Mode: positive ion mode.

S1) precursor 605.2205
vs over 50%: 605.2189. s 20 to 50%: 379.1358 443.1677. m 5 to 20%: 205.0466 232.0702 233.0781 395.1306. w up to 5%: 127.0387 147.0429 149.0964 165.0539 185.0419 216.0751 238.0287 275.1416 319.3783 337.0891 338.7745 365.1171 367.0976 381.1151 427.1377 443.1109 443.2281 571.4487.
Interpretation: Tentatively COc1cc(C=CCO)cc(OC)c1OC(C)C(O)c1cc(OC)c(OC2OC(CO)C(O)C(O)C2O)c(OC)c1 or a related isomer (C28H38O13, [M+Na]+). Confidence 0.50. RT = 4.9 min.
Ranked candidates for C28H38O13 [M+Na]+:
- 0.21 COc1cc(C=CCO)cc(OC)c1OC(C)C(O)c1cc(OC)c(OC2OC(CO)C(O)C(O)C2O)c(OC)c1
- 0.79 not listed
Assigned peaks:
- 147.0429: C9H7O2+
- 149.0964: C10H13O+
- 165.0539: C9H9O3+
- 185.0419: C6H10NaO5+
- 205.0466: C9H10NaO4+
- 232.0702: C11H13NaO4+•
- 233.0781: C11H14NaO4+
- 337.0891: C14H18NaO8+
- 379.1358: C17H24NaO8+
- 381.1151: C16H22NaO9+
- 395.1306: C17H24NaO9+
- 427.1377: C21H24NaO8+
- 443.1677: C22H28NaO8+
- 443.2281: C22H35O9+
- 605.2189: precursor

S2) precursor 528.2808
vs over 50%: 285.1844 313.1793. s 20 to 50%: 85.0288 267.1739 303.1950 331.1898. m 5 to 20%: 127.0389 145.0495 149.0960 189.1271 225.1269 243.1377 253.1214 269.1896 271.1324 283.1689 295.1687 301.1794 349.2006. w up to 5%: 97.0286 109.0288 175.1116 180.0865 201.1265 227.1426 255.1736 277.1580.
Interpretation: C26H42NO10+; most likely C26H38O10 as [M+NH4]+. No structure assigned. Confidence 0.99. RT = 4.9 min.
Assigned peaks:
- 85.0288: C4H5O2+
- 127.0389: C6H7O3+
- 145.0495: C6H9O4+
- 149.0960: C10H13O+
- 175.1116: C12H15O+
- 180.0865: C6H14NO5+
- 189.1271: C13H17O+
- 225.1269: C16H17O+
- 227.1426: C16H19O+
- 243.1377: C16H19O2+
- 253.1214: C17H17O2+
- 267.1739: C19H23O+
- 269.1896: C19H25O+
- 271.1324: C17H19O3+
- 283.1689: C19H23O2+
- 285.1844: C19H25O2+
- 301.1794: C19H25O3+
- 303.1950: C19H27O3+
- 331.1898: C20H27O4+
- 349.2006: C20H29O5+

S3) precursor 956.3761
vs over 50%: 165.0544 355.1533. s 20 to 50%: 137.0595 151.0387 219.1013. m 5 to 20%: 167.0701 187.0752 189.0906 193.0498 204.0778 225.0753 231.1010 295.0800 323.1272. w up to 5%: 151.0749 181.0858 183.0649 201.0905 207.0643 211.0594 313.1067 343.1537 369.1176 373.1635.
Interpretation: Tentative composition C44H62NO22+. Confidence 0.60. RT = 4.9 min.
Assigned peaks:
- 137.0595: C8H9O2+
- 151.0387: C8H7O3+
- 151.0749: C9H11O2+
- 165.0544: C9H9O3+
- 167.0701: C9H11O3+
- 187.0752: C12H11O2+
- 189.0906: C12H13O2+
- 193.0498: C10H9O4+
- 207.0643: C11H11O4+
- 219.1013: C13H15O3+
- 225.0753: C11H13O5+
- 231.1010: C14H15O3+
- 295.0800: C14H15O7+
- 313.1067: C18H17O5+
- 323.1272: C20H19O4+
- 355.1533: C21H23O5+
- 369.1176: C17H21O9+

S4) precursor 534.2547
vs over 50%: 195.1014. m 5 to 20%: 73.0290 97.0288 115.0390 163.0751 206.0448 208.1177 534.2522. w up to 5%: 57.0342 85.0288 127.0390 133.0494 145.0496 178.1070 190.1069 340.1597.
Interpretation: C24H40NO12+; most likely C24H36O12 as [M+NH4]+. No structure assigned. Confidence 0.74. RT = 4.9 min.
Assigned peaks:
- 73.0290: C3H5O2+
- 97.0288: C5H5O2+
- 115.0390: C5H7O3+
- 163.0751: C10H11O2+
- 195.1014: C11H15O3+
- 206.0448: C10H8NO4+
- 208.1177: C8H18NO5+
- 340.1597: C13H26NO9+
- 534.2522: precursor

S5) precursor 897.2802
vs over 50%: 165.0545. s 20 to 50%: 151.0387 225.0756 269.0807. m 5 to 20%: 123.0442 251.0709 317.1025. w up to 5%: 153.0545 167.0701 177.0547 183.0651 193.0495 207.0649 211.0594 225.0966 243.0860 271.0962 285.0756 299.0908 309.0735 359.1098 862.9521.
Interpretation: Tentative composition C44H49O20+. Confidence 0.58. RT = 5.0 min.
Assigned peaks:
- 123.0442: C7H7O2+
- 151.0387: C8H7O3+
- 165.0545: C9H9O3+
- 167.0701: C9H11O3+
- 177.0547: C10H9O3+
- 193.0495: C10H9O4+
- 207.0649: C11H11O4+
- 225.0756: C11H13O5+
- 251.0709: C16H11O3+
- 269.0807: C16H13O4+
- 317.1025: C17H17O6+

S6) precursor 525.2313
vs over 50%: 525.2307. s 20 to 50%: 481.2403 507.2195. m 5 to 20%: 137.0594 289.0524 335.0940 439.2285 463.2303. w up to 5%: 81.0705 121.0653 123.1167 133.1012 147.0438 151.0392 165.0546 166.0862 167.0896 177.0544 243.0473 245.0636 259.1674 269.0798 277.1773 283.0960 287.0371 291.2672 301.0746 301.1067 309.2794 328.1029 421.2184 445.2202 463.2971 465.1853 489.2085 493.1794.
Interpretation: Tentative composition C24H38NaO11+. Confidence 0.51. RT = 5.1 min.
Assigned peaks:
- 81.0705: C6H9+
- 137.0594: C8H9O2+
- 147.0438: C9H7O2+
- 165.0546: C9H9O3+
- 177.0544: C10H9O3+
- 243.0473: C8H12NaO7+
- 245.0636: C8H14NaO7+
- 259.1674: C15H24NaO2+
- 269.0798: C16H13O4+
- 277.1773: C15H26NaO3+
- 287.0371: C9H12NaO9+
- 289.0524: C9H14NaO9+
- 291.2672: C20H35O+
- 335.0940: C11H20NaO10+
- 421.2184: C21H34NaO7+
- 439.2285: C21H36NaO8+ (C3H2O3 lost)
- 445.2202: C23H34NaO7+ (CH4O4 lost)
- 463.2303: C23H36NaO8+ (CH2O3 lost)
- 481.2403: C23H38NaO9+ (CO2 lost)
- 507.2195: C24H36NaO10+ (H2O lost)
- 525.2307: precursor

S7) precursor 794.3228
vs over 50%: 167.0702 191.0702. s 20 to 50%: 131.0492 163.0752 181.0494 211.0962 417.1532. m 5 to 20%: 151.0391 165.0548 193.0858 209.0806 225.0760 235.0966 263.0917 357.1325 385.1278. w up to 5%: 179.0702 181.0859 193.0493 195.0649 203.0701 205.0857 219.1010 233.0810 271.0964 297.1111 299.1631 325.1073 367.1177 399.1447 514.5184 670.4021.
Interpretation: Tentatively COc1cc(C(O)C(CO)Oc2c(OC)cc(C3OC(c4cc(OC)c(O)c(OC)c4)C4COCC34)cc2OC)ccc1OC1OC(CO)C(O)C(O)C1O or a related isomer (C38H48O17, [M+NH4]+). Likely class: Lignan glycosides. Confidence 0.51. RT = 5.1 min.
Assigned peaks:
- 131.0492: C9H7O+
- 151.0391: C8H7O3+
- 163.0752: C10H11O2+
- 165.0548: C9H9O3+
- 167.0702: C9H11O3+
- 181.0494: C9H9O4+
- 191.0702: C11H11O3+
- 193.0493: C10H9O4+
- 193.0858: C11H13O3+
- 209.0806: C11H13O4+
- 211.0962: C11H15O4+
- 219.1010: C13H15O3+
- 225.0760: C11H13O5+
- 235.0966: C13H15O4+
- 263.0917: C14H15O5+
- 299.1631: C19H23O3+
- 357.1325: C20H21O6+
- 385.1278: C21H21O7+
- 417.1532: C22H25O8+

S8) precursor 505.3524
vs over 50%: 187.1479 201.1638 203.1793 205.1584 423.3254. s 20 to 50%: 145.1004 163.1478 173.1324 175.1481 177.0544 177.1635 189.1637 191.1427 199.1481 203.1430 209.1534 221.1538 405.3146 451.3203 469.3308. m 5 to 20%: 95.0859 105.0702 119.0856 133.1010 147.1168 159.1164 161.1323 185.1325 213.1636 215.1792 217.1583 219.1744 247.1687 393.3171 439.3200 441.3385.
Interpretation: Tentatively Arjungenin, CC1(C)CCC2(C(=O)O)CCC3(C)C(=CCC4C5(C)CC(O)C(O)C(C)(CO)C5CCC43C)C2C1O or a related isomer (C30H48O6, [M+H]+). Likely class: Prenol lipids. Confidence 0.58. RT = 5.1 min.
Ranked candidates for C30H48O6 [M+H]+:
- 0.15 Myrianthic acid, CC1CCC2(C(=O)O)CCC3(C)C(=CCC4C5(C)CC(O)C(O)C(C)(CO)C5CCC43C)C2C1(C)O
- 0.10 Arjungenin, CC1(C)CCC2(C(=O)O)CCC3(C)C(=CCC4C5(C)CC(O)C(O)C(C)(CO)C5CCC43C)C2C1O
- 0.04 1,2,3,19-Tetrahydroxyurs-12-en-28-oic acid, CC1CCC2(C(=O)O)CCC3(C)C(=CCC4C5(C)C(O)C(O)C(O)C(C)(C)C5CCC43C)C2C1(C)O
- 0.71 not listed
Assigned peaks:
- 95.0859: C7H11+
- 105.0702: C8H9+
- 119.0856: C9H11+
- 133.1010: C10H13+
- 145.1004: C11H13+
- 147.1168: C11H15+
- 159.1164: C12H15+
- 161.1323: C12H17+
- 163.1478: C12H19+
- 173.1324: C13H17+
- 175.1481: C13H19+
- 177.0544: C10H9O3+
- 177.1635: C13H21+
- 185.1325: C14H17+
- 187.1479: C14H19+
- 189.1637: C14H21+
- 191.1427: C13H19O+
- 199.1481: C15H19+
- 201.1638: C15H21+
- 203.1430: C14H19O+
- 203.1793: C15H23+
- 205.1584: C14H21O+
- 209.1534: C13H21O2+
- 213.1636: C16H21+
- 215.1792: C16H23+
- 217.1583: C15H21O+
- 219.1744: C15H23O+
- 221.1538: C14H21O2+
- 247.1687: C16H23O2+
- 405.3146: C29H41O+
- 423.3254: C29H43O2+ (CH6O4 lost)
- 439.3200: C29H43O3+ (CH6O3 lost)
- 451.3203: C30H43O3+ (3 H2O lost)
- 469.3308: C30H45O4+ (2 H2O lost)

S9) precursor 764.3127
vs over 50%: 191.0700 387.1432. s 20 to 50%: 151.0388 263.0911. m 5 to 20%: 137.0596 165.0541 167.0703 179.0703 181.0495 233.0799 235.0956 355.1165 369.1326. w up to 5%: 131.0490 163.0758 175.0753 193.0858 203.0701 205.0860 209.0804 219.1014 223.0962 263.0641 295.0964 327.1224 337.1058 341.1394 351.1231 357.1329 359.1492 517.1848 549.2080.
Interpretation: Tentatively COc1cc(C2OC(c3cc(OC)c(OC(CO)C(O)c4ccc(OC5OC(CO)C(O)C(O)C5O)c(OC)c4)c(OC)c3)C3COCC23)ccc1O or a related isomer (C37H46O16, [M+NH4]+). Confidence 0.52. RT = 5.1 min.
Assigned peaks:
- 137.0596: C8H9O2+
- 151.0388: C8H7O3+
- 163.0758: C10H11O2+
- 165.0541: C9H9O3+
- 167.0703: C9H11O3+
- 175.0753: C11H11O2+
- 179.0703: C10H11O3+
- 181.0495: C9H9O4+
- 191.0700: C11H11O3+
- 209.0804: C11H13O4+
- 233.0799: C13H13O4+
- 235.0956: C13H15O4+
- 263.0911: C14H15O5+
- 327.1224: C19H19O5+
- 355.1165: C20H19O6+
- 369.1326: C21H21O6+
- 387.1432: C21H23O7+

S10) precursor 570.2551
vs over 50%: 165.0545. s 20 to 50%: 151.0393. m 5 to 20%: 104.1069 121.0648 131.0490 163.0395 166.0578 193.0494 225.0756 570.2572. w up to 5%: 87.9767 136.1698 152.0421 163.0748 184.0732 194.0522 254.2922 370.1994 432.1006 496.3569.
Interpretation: Tentative composition C27H40NO12+. Confidence 0.79. RT = 5.1 min.
Ranked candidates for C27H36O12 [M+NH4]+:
- 0.09 CC=C1C(OC2CC(CO)C(O)C(O)C2O)OC=C(C(=O)OC)C1CC(=O)OCC(OC)c1ccc(O)cc1 (in silico)
- 0.04 CC=C1C(OC2CC(CO)C(O)C(O)C2O)OC=C(C(=O)OC)C1CC(=O)OCCc1ccc(OC)c(O)c1 (in silico)
- 0.87 not listed
Assigned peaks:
- 121.0648: C8H9O+
- 131.0490: C9H7O+
- 151.0393: C8H7O3+
- 163.0395: C9H7O3+
- 163.0748: C10H11O2+
- 165.0545: C9H9O3+
- 193.0494: C10H9O4+
- 225.0756: C11H13O5+
- 570.2572: precursor

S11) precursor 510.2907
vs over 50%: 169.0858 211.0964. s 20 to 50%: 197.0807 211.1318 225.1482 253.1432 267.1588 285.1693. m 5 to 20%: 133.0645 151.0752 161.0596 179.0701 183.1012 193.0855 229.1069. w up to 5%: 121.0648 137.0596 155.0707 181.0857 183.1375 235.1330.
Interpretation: Ranked ion formulas (unconfirmed): C23H44NO11+ 0.79; C27H44NO6S+ 0.13. If right, neutral C23H40O11, [M+NH4]+. If C23H44NO11+: peaks explained: 285.1693 C15H25O5+, 267.1588 C15H23O4+, 253.1432 C14H21O4+, 229.1069 C11H17O5+, 225.1482 C13H21O3+, 211.1318 C12H19O3+, 211.0964 C11H15O4+, 197.0807 C10H13O4+, 193.0855 C11H13O3+, 183.1012 C10H15O3+, 179.0701 C10H11O3+, 169.0858 C9H13O3+, 161.0596 C10H9O2+, 151.0752 C9H11O2+, 133.0645 C9H9O+. RT = 5.1 min

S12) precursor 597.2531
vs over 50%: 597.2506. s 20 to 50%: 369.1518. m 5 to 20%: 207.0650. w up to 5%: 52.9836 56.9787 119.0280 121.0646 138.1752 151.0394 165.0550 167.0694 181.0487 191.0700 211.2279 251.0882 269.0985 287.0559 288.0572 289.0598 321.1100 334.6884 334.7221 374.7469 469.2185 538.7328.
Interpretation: Tentative composition C29H41O13+. A better scan would help confirm this. RT = 5.2 min

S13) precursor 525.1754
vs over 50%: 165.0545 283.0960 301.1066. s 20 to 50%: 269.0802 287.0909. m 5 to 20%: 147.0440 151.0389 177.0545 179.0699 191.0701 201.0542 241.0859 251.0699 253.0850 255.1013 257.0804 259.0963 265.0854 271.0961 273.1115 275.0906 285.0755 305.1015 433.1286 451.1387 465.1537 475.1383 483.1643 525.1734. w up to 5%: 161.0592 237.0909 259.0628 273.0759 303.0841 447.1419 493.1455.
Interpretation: Tentative composition C28H29O10+. Confidence 0.74. RT = 5.2 min.
Assigned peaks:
- 147.0440: C9H7O2+
- 151.0389: C8H7O3+
- 161.0592: C10H9O2+
- 165.0545: C9H9O3+
- 177.0545: C10H9O3+
- 179.0699: C10H11O3+
- 191.0701: C11H11O3+
- 201.0542: C12H9O3+
- 237.0909: C16H13O2+
- 241.0859: C15H13O3+
- 251.0699: C16H11O3+
- 253.0850: C16H13O3+
- 255.1013: C16H15O3+
- 257.0804: C15H13O4+
- 259.0963: C15H15O4+
- 265.0854: C17H13O3+
- 269.0802: C16H13O4+
- 271.0961: C16H15O4+
- 273.0759: C15H13O5+
- 273.1115: C16H17O4+
- 275.0906: C15H15O5+
- 283.0960: C17H15O4+
- 285.0755: C16H13O5+
- 287.0909: C16H15O5+
- 301.1066: C17H17O5+
- 305.1015: C16H17O6+
- 433.1286: C25H21O7+ (C3H8O3 lost)
- 447.1419: C26H23O7+ (C2H6O3 lost)
- 451.1387: C25H23O8+ (C3H6O2 lost)
- 465.1537: C26H25O8+ (C2H4O2 lost)
- 475.1383: C27H23O8+ (CH6O2 lost)
- 483.1643: C26H27O9+ (C2H2O lost)
- 525.1734: precursor

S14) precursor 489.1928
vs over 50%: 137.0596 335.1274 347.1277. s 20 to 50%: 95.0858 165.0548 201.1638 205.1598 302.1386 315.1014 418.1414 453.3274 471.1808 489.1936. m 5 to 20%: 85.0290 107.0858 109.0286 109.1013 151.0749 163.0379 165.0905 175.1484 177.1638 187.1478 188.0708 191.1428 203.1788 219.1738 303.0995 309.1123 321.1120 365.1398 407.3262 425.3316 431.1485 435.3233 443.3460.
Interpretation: Tentative composition C29H29O7+. A better scan would help confirm this. Confidence 0.71. RT = 5.2 min.
Assigned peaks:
- 85.0290: C4H5O2+
- 95.0858: C7H11+
- 107.0858: C8H11+
- 109.0286: C6H5O2+
- 109.1013: C8H13+
- 137.0596: C8H9O2+
- 151.0749: C9H11O2+
- 163.0379: C9H7O3+
- 165.0548: C9H9O3+
- 165.0905: C10H13O2+
- 175.1484: C13H19+
- 177.1638: C13H21+
- 187.1478: C14H19+
- 191.1428: C13H19O+
- 201.1638: C15H21+
- 309.1123: C19H17O4+
- 315.1014: C21H15O3+
- 321.1120: C20H17O4+
- 335.1274: C21H19O4+
- 347.1277: C22H19O4+
- 365.1398: C22H21O5+
- 418.1414: C25H22O6+•
- 431.1485: C26H23O6+ (C3H6O lost)
- 471.1808: C29H27O6+ (H2O lost)
- 489.1936: precursor

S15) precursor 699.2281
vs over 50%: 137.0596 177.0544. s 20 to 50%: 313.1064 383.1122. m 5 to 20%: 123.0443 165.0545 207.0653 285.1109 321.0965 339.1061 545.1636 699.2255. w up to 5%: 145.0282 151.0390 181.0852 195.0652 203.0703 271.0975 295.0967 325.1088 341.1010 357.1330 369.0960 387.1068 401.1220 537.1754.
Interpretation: Ranked ion formulas (unconfirmed): C35H39O15+ 0.69. If right, neutral C35H38O15, [M+H]+. If C35H39O15+: main product ions: 545.1636 C27H29O12+, 383.1122 C21H19O7+, 339.1061 C16H19O8+, 321.0965 C16H17O7+, 313.1064 C18H17O5+, 285.1109 C17H17O4+, 207.0653 C11H11O4+, 177.0544 C10H9O3+, 165.0545 C9H9O3+, 137.0596 C8H9O2+, 123.0443 C7H7O2+. RT = 5.3 min

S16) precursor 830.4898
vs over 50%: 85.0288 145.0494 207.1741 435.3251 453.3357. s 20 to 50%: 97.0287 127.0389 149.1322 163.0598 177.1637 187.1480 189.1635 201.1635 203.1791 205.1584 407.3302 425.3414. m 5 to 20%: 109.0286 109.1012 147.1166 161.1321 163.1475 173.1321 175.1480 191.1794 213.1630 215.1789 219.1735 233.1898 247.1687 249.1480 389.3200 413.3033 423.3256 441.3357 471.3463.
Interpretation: Tentatively CC1(C)CCC2(C(=O)OC3OC(CO)C(O)C(O)C3OC3OC(CO)C(O)C(O)C3O)CCC3(C)C(=CCC4C5(C)CC(O)C(O)C(C)(C)C5CCC43C)C2C1O or a related isomer (C42H68O15, [M+NH4]+). Confidence 0.52. RT = 5.3 min.
Ranked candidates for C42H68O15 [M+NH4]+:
- 0.33 CC1(C)CCC2(C(=O)OC3OC(CO)C(O)C(O)C3OC3OC(CO)C(O)C(O)C3O)CCC3(C)C(=CCC4C5(C)CC(O)C(O)C(C)(C)C5CCC43C)C2C1O
- 0.03 CC1(C)CCC2(C(=O)OC3OC(COC4OC(CO)C(O)C(O)C4O)C(O)C(O)C3O)CCC3(C)C(=CCC4C5(C)CC(O)C(O)C(C)(C)C5CCC43C)C2C1O
- 0.64 not listed
Assigned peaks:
- 85.0288: C4H5O2+
- 97.0287: C5H5O2+
- 109.0286: C6H5O2+
- 109.1012: C8H13+
- 127.0389: C6H7O3+
- 145.0494: C6H9O4+
- 147.1166: C11H15+
- 149.1322: C11H17+
- 161.1321: C12H17+
- 163.0598: C6H11O5+
- 163.1475: C12H19+
- 173.1321: C13H17+
- 175.1480: C13H19+
- 177.1637: C13H21+
- 187.1480: C14H19+
- 189.1635: C14H21+
- 191.1794: C14H23+
- 201.1635: C15H21+
- 203.1791: C15H23+
- 205.1584: C14H21O+
- 207.1741: C14H23O+
- 213.1630: C16H21+
- 215.1789: C16H23+
- 219.1735: C15H23O+
- 233.1898: C16H25O+
- 247.1687: C16H23O2+
- 249.1480: C15H21O3+
- 389.3200: C29H41+
- 407.3302: C29H43O+
- 413.3033: C27H41O3+
- 423.3256: C29H43O2+
- 425.3414: C29H45O2+
- 435.3251: C30H43O2+
- 441.3357: C29H45O3+
- 453.3357: C30H45O3+
- 471.3463: C30H47O4+

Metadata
Organism: Fraxinus pennsylvanica
MS platform: Orbitrap Fusion
Study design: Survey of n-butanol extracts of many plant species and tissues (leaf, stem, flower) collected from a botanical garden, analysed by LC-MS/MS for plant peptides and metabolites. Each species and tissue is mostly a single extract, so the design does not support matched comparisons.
Material: leaf
Setting: botanical garden, adult live plants
Project: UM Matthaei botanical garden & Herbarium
Keywords: Plant peptides
